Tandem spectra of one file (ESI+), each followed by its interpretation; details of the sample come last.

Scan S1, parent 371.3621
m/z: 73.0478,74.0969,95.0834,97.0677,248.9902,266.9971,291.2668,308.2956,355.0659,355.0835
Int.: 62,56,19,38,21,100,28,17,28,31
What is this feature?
Likely siloxane background ion. This scan alone may not settle the call. RT 7.5 min.

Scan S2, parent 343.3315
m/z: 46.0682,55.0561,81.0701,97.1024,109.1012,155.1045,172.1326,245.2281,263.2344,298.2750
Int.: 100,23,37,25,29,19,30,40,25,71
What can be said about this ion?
Mass differences fit C2H7N to 298.2750. Small ions: 109.1012 C8H13+, 81.0701 C6H9+. RT 7.5 min.

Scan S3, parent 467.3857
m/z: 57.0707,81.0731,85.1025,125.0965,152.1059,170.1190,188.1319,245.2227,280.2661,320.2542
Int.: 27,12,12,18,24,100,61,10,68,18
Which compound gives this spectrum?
Ion formula probably C27H51N2O4+. This scan alone may not settle the call. RT 7.5 min.

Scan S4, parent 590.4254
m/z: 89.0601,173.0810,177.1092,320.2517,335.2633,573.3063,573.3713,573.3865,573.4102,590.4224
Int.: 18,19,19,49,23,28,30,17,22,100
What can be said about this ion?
[M+NH4]+ of C31H56O9, probably CCCCCCCCCc1ccc(OCCOCCOCCOCCOCCOCCOCCOCCO)cc1. RT 7.5 min.

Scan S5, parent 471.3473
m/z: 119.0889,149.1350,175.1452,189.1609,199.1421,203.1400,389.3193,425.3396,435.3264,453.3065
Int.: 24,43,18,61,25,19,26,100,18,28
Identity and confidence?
Main product ions: 435.3264 C30H43O2+, 425.3396 C29H45O2+, 389.3193 C29H41+. The ion is C30H47O4+. Much of the strong signal is not assigned to this ion. RT 7.6 min.

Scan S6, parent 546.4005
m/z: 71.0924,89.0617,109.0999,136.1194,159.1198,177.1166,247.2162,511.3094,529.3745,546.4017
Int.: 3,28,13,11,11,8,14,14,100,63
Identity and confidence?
[M+NH4]+ of C29H52O8; a weak lead is CCCCCCCCCc1ccc(OCCOCCOCCOCCOCCOCCOCCO)cc1 or something close to it. This scan alone may not settle the call. RT 7.6 min.
Possible structures for C29H52O8 [M+NH4]+ (probability): CCCCCCCCCc1ccc(OCCOCCOCCOCCOCCOCCOCCO)cc1 (0.33); CCCCCCC(C)(C)c1ccc(OCCOCCOCCOCCOCCOCCOCCO)cc1 (0.20); CCC(C)CCC(CC)c1ccc(OCCOCCOCCOCCOCCOCCOCCO)cc1 (0.03); other (0.44)

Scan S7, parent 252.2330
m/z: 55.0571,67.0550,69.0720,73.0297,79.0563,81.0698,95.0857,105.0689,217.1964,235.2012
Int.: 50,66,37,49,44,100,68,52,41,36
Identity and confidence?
A weak lead: FA 16:2 amide, C16H29NO, [M+H]+. RT 7.6 min.

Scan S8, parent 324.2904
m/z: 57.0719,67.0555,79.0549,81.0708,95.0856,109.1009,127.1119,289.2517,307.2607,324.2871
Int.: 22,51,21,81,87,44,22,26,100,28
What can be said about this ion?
Main product ions: 289.2517 C20H33O+, 127.1119 C8H15O+, 109.1009 C8H13+, 95.0856 C7H11+, 81.0708 C6H9+, 79.0549 C6H7+. The ion is C20H38NO2+. RT 7.6 min.

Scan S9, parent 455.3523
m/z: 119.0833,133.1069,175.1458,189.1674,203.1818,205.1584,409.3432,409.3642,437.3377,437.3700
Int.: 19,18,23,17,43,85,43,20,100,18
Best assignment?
The ion is C30H47O3+. RT 7.6 min.

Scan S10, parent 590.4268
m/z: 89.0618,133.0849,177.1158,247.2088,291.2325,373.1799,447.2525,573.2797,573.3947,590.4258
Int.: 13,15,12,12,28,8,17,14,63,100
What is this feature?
Ion formula probably C31H60NO9+. This scan alone may not settle the call. RT 7.6 min.

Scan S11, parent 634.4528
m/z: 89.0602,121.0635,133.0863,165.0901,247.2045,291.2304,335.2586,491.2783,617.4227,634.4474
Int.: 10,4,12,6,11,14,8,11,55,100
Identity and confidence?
Small ions: 89.0602 C4H9O2+. RT 7.6 min.

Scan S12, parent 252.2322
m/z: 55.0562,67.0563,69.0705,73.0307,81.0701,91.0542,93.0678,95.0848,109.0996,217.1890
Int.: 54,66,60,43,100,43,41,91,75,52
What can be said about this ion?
Ion formula probably C16H30NO+. This scan alone may not settle the call. Much of the strong signal is not assigned to this ion. RT 7.6 min.

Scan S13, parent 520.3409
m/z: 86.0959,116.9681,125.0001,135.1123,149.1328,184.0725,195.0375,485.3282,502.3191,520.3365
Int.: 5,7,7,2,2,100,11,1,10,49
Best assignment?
Assigned ions: 184.0725 C5H15NO4P+, 125.0001 C2H6O4P+, 86.0959 C5H12N+. A weak lead: LPC 18:2, C26H50NO7P, [M+H]+. RT 7.6 min.

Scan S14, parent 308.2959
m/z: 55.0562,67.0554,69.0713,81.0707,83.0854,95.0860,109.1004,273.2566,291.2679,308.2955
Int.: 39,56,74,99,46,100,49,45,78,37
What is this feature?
Assigned ions: 291.2679 C20H35O+, 109.1004 C8H13+, 95.0860 C7H11+, 81.0707 C6H9+. Likely formula C20H37NO ([M+H]+, ion C20H38NO+). RT 7.6 min.

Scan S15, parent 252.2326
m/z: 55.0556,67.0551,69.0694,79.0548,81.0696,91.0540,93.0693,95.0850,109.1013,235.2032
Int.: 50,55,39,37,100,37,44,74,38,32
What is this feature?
Assigned ions: 95.0850 C7H11+, 81.0696 C6H9+. A weak lead: FA 16:2 amide, C16H29NO, [M+H]+. RT 7.7 min.

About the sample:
Source given for the study: unidentified soil organisms
Acquired on: TripleTOF 5600
Method: positive mode, TripleTOF 5600
Material: soil
Study: Nitrogen deposition soil samples
